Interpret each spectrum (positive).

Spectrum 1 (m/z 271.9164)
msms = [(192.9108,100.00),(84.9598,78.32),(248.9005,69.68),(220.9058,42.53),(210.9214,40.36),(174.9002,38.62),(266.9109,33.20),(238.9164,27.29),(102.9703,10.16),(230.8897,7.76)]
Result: Likely inorganic or metal-containing ion. Retention time: 50 s.

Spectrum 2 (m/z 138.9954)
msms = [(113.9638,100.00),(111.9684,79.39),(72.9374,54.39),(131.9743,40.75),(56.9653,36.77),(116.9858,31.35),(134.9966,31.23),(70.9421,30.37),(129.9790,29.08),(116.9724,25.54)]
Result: Likely inorganic or metal-containing ion. Retention time: 50 s.

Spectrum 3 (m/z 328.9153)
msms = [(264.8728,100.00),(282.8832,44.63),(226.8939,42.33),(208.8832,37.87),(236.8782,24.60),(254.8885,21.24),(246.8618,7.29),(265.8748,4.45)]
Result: Likely inorganic or metal-containing ion. Retention time: 50 s.

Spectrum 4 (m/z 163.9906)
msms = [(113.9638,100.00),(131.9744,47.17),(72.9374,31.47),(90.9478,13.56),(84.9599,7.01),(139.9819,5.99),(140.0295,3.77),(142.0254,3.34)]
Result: Likely inorganic or metal-containing ion. Retention time: 50 s.

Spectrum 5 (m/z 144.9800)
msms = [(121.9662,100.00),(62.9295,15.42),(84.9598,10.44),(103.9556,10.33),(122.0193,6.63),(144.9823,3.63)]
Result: Likely inorganic or metal-containing ion. Retention time: 50 s.

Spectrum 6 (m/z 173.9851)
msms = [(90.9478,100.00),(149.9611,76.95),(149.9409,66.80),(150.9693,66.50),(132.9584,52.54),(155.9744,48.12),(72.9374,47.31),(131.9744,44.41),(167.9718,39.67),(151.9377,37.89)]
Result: Neutral losses: H2O to 155.9744, C2H2O to 131.9744. Retention time: 51 s.

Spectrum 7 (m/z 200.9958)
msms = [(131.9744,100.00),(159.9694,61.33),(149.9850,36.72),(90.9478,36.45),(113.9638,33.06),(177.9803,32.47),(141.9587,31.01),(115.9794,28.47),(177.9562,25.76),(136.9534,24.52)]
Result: Likely inorganic or metal-containing ion. Retention time: 51 s.

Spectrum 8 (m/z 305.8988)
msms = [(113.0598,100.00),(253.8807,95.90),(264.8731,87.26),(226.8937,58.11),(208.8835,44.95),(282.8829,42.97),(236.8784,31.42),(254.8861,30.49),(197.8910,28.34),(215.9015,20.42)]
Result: Likely inorganic or metal-containing ion. Retention time: 52 s.

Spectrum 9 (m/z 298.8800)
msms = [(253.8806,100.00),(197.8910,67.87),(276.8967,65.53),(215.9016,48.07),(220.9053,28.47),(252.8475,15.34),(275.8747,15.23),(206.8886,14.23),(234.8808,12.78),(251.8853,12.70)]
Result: Likely inorganic or metal-containing ion. Retention time: 52 s.

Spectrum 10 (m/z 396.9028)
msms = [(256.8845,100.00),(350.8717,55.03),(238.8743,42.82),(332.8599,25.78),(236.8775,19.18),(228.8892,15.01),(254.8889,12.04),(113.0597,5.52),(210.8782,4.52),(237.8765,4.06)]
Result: Likely inorganic or metal-containing ion. Retention time: 53 s.

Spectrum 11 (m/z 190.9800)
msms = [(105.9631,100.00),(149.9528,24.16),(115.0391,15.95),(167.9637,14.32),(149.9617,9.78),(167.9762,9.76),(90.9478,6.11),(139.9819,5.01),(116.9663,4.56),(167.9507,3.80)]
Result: Likely inorganic or metal-containing ion. Retention time: 53 s.

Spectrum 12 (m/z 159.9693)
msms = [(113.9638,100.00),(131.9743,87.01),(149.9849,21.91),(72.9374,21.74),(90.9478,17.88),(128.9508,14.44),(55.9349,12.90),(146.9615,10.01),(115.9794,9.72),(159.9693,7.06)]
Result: Likely inorganic or metal-containing ion. Retention time: 53 s.

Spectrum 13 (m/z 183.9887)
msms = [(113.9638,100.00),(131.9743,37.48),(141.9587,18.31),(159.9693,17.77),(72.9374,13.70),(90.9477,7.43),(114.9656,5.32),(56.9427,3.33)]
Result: Likely inorganic or metal-containing ion. Retention time: 53 s.

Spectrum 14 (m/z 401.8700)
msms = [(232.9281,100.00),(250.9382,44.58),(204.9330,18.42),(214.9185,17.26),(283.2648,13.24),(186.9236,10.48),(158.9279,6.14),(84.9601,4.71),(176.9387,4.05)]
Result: Likely inorganic or metal-containing ion. Retention time: 54 s.

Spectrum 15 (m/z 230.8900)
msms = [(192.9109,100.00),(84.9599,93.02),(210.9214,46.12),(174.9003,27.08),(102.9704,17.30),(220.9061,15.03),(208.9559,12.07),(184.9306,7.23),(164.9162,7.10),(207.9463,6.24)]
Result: Likely inorganic or metal-containing ion. Retention time: 55 s.

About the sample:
Acquired on: Q-Exactive plus
Sample metadata: run type: blank
Title: MassFuser evaluation - NIH and NIST datasets
Repository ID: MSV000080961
